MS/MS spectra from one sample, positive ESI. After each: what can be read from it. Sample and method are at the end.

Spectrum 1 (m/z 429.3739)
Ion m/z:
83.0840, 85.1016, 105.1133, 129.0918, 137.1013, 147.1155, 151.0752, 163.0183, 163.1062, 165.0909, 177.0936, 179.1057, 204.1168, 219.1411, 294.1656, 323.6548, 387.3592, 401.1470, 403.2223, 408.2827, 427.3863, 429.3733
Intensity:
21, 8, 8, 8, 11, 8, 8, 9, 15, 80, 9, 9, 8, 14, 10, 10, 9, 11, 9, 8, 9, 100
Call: Ion formula C29H49O2+; adduct and structure open. This scan alone may not settle the call. Observed at 12.8 min.

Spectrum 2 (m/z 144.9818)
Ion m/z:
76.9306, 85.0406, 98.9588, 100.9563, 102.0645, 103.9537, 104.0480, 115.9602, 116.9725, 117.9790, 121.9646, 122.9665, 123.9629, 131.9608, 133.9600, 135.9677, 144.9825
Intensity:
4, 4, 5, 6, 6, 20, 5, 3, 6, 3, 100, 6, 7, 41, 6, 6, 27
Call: Reads as inorganic or metal-containing ion. Observed at 12.9 min.

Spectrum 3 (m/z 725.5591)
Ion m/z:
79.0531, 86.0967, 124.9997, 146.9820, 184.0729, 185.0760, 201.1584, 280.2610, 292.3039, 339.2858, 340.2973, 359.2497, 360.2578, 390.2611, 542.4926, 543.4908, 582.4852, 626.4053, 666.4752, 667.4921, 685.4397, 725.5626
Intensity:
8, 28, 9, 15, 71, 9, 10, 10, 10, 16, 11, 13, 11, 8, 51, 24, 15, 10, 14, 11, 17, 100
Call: By mass alone: 86.0967 C5H12N+, 79.0531 C6H7+. Formula: undetermined. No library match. Observed at 12.6 min.

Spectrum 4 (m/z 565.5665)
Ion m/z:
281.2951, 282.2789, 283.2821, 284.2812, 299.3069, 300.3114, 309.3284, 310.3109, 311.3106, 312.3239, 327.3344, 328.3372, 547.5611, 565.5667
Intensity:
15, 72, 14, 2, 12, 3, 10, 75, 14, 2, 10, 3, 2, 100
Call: [M+H]+ of C36H72N2O2; probably N-[2-(hexadecanoylamino)ethyl]octadecanamide, CCCCCCCCCCCCCCCCCC(=O)NCCNC(=O)CCCCCCCCCCCCCCC or a near isomer. Likely class: Fatty Acyls. Observed at 13.1 min.
Chance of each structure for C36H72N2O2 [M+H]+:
- N-[2-(hexadecanoylamino)ethyl]octadecanamide, CCCCCCCCCCCCCCCCCC(=O)NCCNC(=O)CCCCCCCCCCCCCCC (0.73)
- other (0.27)
Peaks:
- m/z 565.5667 precursor
- m/z 327.3344 C20H43N2O+
- m/z 310.3109 C20H40NO+
- m/z 282.2789 C18H36NO+
- m/z 281.2951 C18H37N2+

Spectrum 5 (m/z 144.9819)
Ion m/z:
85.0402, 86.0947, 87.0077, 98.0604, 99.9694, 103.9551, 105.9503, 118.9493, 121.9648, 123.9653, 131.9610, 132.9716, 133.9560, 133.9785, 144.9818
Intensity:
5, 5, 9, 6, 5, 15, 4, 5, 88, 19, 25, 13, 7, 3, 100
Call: Reads as inorganic or metal-containing ion. Observed at 12.9 min.

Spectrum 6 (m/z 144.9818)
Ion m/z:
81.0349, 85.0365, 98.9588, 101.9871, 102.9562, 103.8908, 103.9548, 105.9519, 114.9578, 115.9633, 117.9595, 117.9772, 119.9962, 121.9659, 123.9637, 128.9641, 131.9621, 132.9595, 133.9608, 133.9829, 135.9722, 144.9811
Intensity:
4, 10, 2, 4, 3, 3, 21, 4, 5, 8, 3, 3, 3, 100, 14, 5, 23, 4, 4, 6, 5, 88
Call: Reads as inorganic or metal-containing ion. Observed at 12.9 min.

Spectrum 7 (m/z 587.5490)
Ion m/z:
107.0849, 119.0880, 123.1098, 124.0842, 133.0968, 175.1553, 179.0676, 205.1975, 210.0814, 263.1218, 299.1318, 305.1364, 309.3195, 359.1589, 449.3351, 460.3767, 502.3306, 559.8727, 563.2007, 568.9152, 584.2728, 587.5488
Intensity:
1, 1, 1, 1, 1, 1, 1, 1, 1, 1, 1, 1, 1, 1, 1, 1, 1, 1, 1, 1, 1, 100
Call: Ion formula C36H72N2NaO2+; adduct and structure open. This ion alone may not settle the call. Observed at 13.1 min.

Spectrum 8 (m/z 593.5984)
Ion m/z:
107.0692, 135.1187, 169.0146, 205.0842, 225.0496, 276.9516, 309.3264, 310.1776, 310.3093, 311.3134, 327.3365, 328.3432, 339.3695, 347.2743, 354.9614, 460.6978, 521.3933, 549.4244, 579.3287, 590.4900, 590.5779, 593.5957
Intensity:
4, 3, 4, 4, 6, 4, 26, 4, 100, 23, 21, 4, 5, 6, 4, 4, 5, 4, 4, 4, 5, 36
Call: [M+H]+ of C38H76N2O2; a weak lead is CCCCCCCCCCCCCCCCCC(=O)NCCNC(=O)CCCCCCCCCCCCCCCCC or something close to it. This scan alone may not settle the call. Observed at 12.8 min.
Chance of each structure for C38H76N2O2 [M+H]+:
- CCCCCCCCCCCCCCCCCC(=O)NCCNC(=O)CCCCCCCCCCCCCCCCC (0.50)
- CC(C)CCCCCCCCCCCCCCC(=O)NCCNC(=O)CCCCCCCCCCCCCCC(C)C (0.08)
- other (0.42)
Peaks:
- m/z 593.5957 precursor
- m/z 327.3365 C20H43N2O+
- m/z 310.3093 C20H40NO+
- m/z 309.3264 C20H41N2+

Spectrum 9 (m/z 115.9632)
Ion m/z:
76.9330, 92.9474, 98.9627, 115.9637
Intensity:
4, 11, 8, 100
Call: Reads as inorganic or metal-containing ion. Observed at 12.3 min.

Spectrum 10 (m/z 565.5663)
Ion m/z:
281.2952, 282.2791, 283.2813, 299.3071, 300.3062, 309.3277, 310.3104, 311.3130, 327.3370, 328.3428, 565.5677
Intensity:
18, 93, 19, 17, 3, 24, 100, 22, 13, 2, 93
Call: [M+H]+ of C36H72N2O2; probably N-[2-(hexadecanoylamino)ethyl]octadecanamide, CCCCCCCCCCCCCCCCCC(=O)NCCNC(=O)CCCCCCCCCCCCCCC or a near isomer. Likely class: Fatty Acyls. This scan alone may not settle the call. Observed at 13.1 min.
Chance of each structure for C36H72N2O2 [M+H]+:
- N-[2-(hexadecanoylamino)ethyl]octadecanamide, CCCCCCCCCCCCCCCCCC(=O)NCCNC(=O)CCCCCCCCCCCCCCC (0.74)
- other (0.26)
Peaks:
- m/z 565.5677 precursor
- m/z 327.3370 C20H43N2O+
- m/z 310.3104 C20H40NO+
- m/z 282.2791 C18H36NO+
- m/z 281.2952 C18H37N2+

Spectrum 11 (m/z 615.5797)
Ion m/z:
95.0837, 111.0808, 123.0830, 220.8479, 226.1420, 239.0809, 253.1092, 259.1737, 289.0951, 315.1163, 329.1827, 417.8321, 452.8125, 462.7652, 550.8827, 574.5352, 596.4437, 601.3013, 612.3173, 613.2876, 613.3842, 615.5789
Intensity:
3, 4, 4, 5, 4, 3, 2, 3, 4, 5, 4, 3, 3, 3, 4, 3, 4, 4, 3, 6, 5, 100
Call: Ion formula C38H76N2NaO2+; adduct and structure open. This ion alone may not settle the call. Observed at 12.8 min.

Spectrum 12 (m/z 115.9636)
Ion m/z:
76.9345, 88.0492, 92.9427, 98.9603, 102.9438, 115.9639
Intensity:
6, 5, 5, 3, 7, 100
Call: Reads as inorganic or metal-containing ion. Observed at 12.9 min.

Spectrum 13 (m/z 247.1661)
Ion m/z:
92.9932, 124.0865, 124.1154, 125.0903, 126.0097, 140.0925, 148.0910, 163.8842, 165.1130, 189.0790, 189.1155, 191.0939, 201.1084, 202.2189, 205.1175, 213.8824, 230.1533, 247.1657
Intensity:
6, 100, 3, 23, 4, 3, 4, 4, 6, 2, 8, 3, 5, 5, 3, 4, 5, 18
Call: Ion formula C12H19N6+; adduct and structure open. This scan alone may not settle the call. Observed at 12.5 min.
Peaks:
- m/z 247.1657 precursor
- m/z 165.1130 C8H13N4+
- m/z 124.0865 C6H10N3+

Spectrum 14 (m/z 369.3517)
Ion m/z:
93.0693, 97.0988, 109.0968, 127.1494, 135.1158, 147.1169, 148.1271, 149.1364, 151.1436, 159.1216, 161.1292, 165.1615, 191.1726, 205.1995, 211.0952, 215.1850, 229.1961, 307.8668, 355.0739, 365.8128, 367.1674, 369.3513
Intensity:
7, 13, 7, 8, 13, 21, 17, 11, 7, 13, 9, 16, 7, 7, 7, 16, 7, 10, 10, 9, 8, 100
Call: Ion formula C27H45+; adduct and structure open. This scan alone may not settle the call. Observed at 13.1 min.

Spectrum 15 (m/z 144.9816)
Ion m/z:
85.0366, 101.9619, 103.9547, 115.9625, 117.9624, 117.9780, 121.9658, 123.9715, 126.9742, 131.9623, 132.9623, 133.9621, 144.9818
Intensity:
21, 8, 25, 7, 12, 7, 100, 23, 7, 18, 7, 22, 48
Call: Reads as inorganic or metal-containing ion. Observed at 12.4 min.

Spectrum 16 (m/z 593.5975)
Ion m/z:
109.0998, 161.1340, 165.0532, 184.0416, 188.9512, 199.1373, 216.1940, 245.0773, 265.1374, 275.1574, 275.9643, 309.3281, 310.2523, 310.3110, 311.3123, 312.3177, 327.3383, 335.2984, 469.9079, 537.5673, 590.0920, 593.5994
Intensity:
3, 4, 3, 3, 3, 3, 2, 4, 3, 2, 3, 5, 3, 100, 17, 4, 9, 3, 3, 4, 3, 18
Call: [M+H]+ of C38H76N2O2; a weak lead is CCCCCCCCCCCCCCCCCC(=O)NCCNC(=O)CCCCCCCCCCCCCCCCC or something close to it. This scan alone may not settle the call. Observed at 12.8 min.
Chance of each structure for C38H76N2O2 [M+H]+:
- CCCCCCCCCCCCCCCCCC(=O)NCCNC(=O)CCCCCCCCCCCCCCCCC (0.62)
- other (0.38)
Peaks:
- m/z 593.5994 precursor
- m/z 310.3110 C20H40NO+

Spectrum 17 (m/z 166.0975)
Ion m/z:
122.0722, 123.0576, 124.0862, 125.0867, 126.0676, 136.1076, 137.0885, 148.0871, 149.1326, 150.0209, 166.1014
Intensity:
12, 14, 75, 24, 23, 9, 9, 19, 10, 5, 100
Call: Precursor loses H2O to 148.0871, C2H2O to 124.0862. By mass alone: 124.0862 C6H10N3+. Formula: undetermined. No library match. Observed at 12.7 min.

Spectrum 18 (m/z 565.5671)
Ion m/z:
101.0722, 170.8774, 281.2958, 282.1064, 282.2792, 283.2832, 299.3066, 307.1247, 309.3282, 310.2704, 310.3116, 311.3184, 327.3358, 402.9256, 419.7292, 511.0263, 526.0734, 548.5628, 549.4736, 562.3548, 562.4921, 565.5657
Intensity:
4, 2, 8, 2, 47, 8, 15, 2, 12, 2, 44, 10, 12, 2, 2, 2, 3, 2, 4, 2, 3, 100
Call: Ion formula C36H73N2O2+; adduct and structure open. This scan alone may not settle the call. Observed at 12.9 min.

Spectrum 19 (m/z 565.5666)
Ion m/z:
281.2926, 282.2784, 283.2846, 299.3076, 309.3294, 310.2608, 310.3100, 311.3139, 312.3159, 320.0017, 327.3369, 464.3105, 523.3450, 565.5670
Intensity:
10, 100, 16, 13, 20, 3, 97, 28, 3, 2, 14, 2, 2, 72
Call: [M+H]+ of C36H72N2O2; probably N-[2-(hexadecanoylamino)ethyl]octadecanamide, CCCCCCCCCCCCCCCCCC(=O)NCCNC(=O)CCCCCCCCCCCCCCC or a near isomer. Likely class: Fatty Acyls. Observed at 13.0 min.
Chance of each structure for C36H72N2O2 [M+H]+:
- N-[2-(hexadecanoylamino)ethyl]octadecanamide, CCCCCCCCCCCCCCCCCC(=O)NCCNC(=O)CCCCCCCCCCCCCCC (0.73)
- other (0.27)
Peaks:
- m/z 565.5670 precursor
- m/z 327.3369 C20H43N2O+
- m/z 310.3100 C20H40NO+
- m/z 282.2784 C18H36NO+
- m/z 281.2926 C18H37N2+

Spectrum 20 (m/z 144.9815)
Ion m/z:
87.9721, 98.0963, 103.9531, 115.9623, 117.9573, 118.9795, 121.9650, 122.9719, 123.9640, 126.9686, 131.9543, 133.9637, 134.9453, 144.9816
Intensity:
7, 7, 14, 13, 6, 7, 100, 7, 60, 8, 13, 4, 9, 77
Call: Reads as inorganic or metal-containing ion. Observed at 12.4 min.

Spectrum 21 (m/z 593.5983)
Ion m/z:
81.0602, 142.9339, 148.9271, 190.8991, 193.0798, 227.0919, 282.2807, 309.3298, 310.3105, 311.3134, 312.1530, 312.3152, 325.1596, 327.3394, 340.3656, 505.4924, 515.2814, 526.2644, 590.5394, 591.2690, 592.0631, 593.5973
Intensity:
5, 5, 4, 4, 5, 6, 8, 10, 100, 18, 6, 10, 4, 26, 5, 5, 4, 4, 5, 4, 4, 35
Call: [M+H]+ of C38H76N2O2; a weak lead is CCCCCCCCCCCCCCCCCC(=O)NCCNC(=O)CCCCCCCCCCCCCCCCC or something close to it. Likely class: Fatty Acyls. Observed at 12.8 min.
Chance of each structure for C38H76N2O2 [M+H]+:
- CCCCCCCCCCCCCCCCCC(=O)NCCNC(=O)CCCCCCCCCCCCCCCCC (0.68)
- other (0.32)
Peaks:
- m/z 593.5973 precursor
- m/z 310.3105 C20H40NO+

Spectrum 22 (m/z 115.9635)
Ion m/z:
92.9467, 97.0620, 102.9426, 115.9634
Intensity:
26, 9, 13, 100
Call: Reads as inorganic or metal-containing ion. This scan alone may not settle the call. Observed at 12.8 min.

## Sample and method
Mass spectrometer: maXis 4G
This injection: run type: blank
Study: Nobel twin study blood plasma
Repository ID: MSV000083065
